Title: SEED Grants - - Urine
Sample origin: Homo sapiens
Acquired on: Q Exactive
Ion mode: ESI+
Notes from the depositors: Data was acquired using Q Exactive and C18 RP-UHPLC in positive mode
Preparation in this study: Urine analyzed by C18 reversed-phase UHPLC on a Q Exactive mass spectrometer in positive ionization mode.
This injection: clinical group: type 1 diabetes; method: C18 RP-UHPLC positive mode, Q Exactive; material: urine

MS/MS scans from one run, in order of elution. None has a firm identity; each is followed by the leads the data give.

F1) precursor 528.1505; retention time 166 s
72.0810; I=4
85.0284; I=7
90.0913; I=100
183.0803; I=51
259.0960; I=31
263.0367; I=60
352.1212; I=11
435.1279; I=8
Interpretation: By mass alone: 90.0913 C4H12NO+, 85.0284 C4H5O2+. No confident formula. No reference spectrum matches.

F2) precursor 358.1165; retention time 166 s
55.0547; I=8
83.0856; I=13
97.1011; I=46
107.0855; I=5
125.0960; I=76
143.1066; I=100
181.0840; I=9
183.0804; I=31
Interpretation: By mass alone: 143.1066 C8H15O2+, 125.0960 C8H13O+, 107.0855 C8H11+, 97.1011 C7H13+, 83.0856 C6H11+, 55.0547 C4H7+. No confident formula. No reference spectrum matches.

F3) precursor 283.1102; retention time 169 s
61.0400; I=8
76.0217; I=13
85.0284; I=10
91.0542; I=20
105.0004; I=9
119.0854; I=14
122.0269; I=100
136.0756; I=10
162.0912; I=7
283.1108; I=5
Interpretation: C13H19N2O3S+; most likely C13H18N2O3S as [M+H]+. No structure assigned. Class: Carboxylic acids and derivatives.
Structure candidates for C13H18N2O3S [M+H]+, most likely first: CC(Cc1ccccc1)NC(=O)NC(CS)C(=O)O (in silico): 0.11 | something else: 0.89
Fragment ions: 76.0217: C2H6NS+ | 85.0284: C4H5O2+ | 91.0542: C7H7+ | 105.0004: C3H5O2S+ | 119.0854: C9H11+ | 122.0269: C3H8NO2S+ | 136.0756: C8H10NO+ | 162.0912: C10H12NO+ | 283.1108: precursor

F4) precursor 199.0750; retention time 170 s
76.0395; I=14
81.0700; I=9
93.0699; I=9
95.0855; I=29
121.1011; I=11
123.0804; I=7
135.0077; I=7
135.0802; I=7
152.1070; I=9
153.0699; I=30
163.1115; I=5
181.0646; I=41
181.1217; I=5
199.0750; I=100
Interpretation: Composition C13H11O2+; not identified further.

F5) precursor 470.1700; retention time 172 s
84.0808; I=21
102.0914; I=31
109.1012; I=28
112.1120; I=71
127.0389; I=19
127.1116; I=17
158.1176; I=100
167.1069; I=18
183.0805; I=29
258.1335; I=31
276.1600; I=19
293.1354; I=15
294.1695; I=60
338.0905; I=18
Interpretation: By mass alone: 158.1176 C8H16NO2+, 127.1116 C8H15O+, 127.0389 C6H7O3+, 112.1120 C7H14N+, 109.1012 C8H13+, 102.0914 C5H12NO+, 84.0808 C5H10N+. Possible markers: 84.0808 (lysine or pipecolate immonium). No confident formula. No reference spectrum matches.

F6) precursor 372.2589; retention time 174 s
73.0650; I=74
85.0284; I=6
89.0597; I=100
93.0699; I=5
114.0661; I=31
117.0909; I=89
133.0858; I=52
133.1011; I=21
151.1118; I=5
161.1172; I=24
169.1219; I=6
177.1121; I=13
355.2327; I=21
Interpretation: [M+NH4]+ of C16H34O8, probably CCOCCOCCOCCOCCOCCOCCOCCO. Class: Organooxygen compounds.
Structure candidates for C16H34O8 [M+NH4]+, most likely first: CCOCCOCCOCCOCCOCCOCCOCCO: 0.71 | something else: 0.29
Fragment ions: 73.0650: C4H9O+ (piece *CCOCC) | 85.0284: C4H5O2+ | 89.0597: C4H9O2+ | 93.0699: C7H9+ | 117.0909: C6H13O2+ (piece *CCOCCOCC) | 133.0858: C6H13O3+ | 133.1011: C10H13+ | 151.1118: C10H15O+ | 161.1172: C8H17O3+ (piece *CCOCCOCCOCC) | 169.1219: C10H17O2+ | 177.1121: C8H17O4+ | 355.2327: C16H35O8+

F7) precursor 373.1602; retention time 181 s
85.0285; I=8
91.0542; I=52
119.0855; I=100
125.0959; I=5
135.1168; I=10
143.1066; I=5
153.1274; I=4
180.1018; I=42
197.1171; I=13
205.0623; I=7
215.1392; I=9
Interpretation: Ranked ion formulas (unconfirmed): C16H25N2O8+ 0.63. The first would be C16H24N2O8 as [M+H]+. Assuming C16H25N2O8+: assigned ions: 215.1392 C10H19N2O3+, 197.1171 C11H17O3+, 180.1018 C10H14NO2+, 153.1274 C10H17O+, 143.1066 C8H15O2+, 135.1168 C10H15+, 125.0959 C8H13O+, 119.0855 C9H11+, 91.0542 C7H7+, 85.0285 C4H5O2+. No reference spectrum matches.

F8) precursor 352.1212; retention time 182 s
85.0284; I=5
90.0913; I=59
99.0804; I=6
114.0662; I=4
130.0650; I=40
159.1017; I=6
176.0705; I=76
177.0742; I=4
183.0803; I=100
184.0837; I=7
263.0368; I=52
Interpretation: Ion formula probably C17H22NO5S+.
Structure candidates for C17H21NO5S [M+H]+, most likely first: CN(C)CCOC(c1ccccc1)c1ccc(OS(=O)(=O)O)cc1 (in silico): 0.11 | something else: 0.89
Fragment ions: 85.0284: C4H5O2+ | 90.0913: C4H12NO+ | 99.0804: C6H11O+ | 130.0650: C9H8N+ | 159.1017: C8H15O3+ | 176.0705: C10H10NO2+ | 183.0803: C13H11O+ | 263.0368: C13H11O4S+

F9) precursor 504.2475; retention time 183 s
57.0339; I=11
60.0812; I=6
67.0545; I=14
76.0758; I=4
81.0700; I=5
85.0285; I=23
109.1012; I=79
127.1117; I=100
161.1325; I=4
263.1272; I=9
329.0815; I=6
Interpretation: By mass alone: 127.1117 C8H15O+, 109.1012 C8H13+, 85.0285 C4H5O2+, 67.0545 C5H7+, 60.0812 C3H10N+, 57.0339 C3H5O+. Possible markers: 85.0285 (the acylcarnitine marker). No confident formula. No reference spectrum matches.

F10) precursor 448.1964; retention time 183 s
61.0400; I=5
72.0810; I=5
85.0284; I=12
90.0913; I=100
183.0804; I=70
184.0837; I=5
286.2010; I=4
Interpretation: Ion formula probably C23H30NO8+.
Fragment ions: 72.0810: C4H10N+ | 85.0284: C4H5O2+ | 90.0913: C4H12NO+ | 183.0804: C13H11O+

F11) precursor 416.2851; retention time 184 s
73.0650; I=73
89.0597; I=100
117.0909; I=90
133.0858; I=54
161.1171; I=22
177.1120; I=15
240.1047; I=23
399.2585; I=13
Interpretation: [M+NH4]+ of C18H38O9, probably 3,6,9,12,15,18,21,24-octaoxahexacosan-1-ol, CCOCCOCCOCCOCCOCCOCCOCCOCCO. Class: Organooxygen compounds.
Structure candidates for C18H38O9 [M+NH4]+, most likely first: 3,6,9,12,15,18,21,24-octaoxahexacosan-1-ol, CCOCCOCCOCCOCCOCCOCCOCCOCCO: 0.73 | something else: 0.27
Fragment ions: 73.0650: C4H9O+ (piece *CCOCC) | 89.0597: C4H9O2+ | 117.0909: C6H13O2+ (piece *CCOCCOCC) | 133.0858: C6H13O3+ | 161.1171: C8H17O3+ (piece *CCOCCOCCOCC) | 177.1120: C8H17O4+ | 399.2585: C18H39O9+

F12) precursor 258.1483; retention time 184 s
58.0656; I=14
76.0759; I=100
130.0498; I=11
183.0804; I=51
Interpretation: Ion formula probably C16H20NO2+.
Fragment ions: 58.0656: C3H8N+ | 76.0759: C3H10NO+ | 183.0804: C13H11O+

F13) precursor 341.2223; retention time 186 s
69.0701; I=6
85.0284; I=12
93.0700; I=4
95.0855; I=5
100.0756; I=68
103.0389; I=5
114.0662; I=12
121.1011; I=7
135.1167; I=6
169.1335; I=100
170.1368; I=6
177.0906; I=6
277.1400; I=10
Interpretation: By mass alone: 169.1335 C9H17N2O+, 135.1167 C10H15+, 121.1011 C9H13+, 114.0662 C4H8N3O+, 103.0389 C4H7O3+, 100.0756 C5H10NO+, 85.0284 C4H5O2+, 69.0701 C5H9+. Ranked ion formulas (unconfirmed): C21H29N2O2+ 0.24. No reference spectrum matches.

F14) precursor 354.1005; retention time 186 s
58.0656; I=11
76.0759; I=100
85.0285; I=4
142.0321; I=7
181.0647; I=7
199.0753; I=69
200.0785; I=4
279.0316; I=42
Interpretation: Ranked ion formulas (unconfirmed): C16H20NO6S+ 0.82. The first would be C16H19NO6S as [M+H]+. Assuming C16H20NO6S+: assigned ions: 279.0316 C13H11O5S+, 199.0753 C13H11O2+, 181.0647 C13H9O+, 142.0321 C6H8NOS+, 85.0285 C4H5O2+, 76.0759 C3H10NO+, 58.0656 C3H8N+. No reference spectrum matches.

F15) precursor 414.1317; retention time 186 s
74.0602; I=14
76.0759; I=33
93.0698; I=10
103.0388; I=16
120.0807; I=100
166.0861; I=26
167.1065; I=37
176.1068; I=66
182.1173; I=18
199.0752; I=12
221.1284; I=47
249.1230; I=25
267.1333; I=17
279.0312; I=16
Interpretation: By mass alone: 120.0807 C8H10N+, 103.0388 C4H7O3+, 93.0698 C7H9+, 76.0759 C3H10NO+, 74.0602 C3H8NO+. Possible markers: 120.0807 (phenylalanine immonium). Ranked ion formulas (unconfirmed): C17H24N3O7S+ 0.35. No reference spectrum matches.
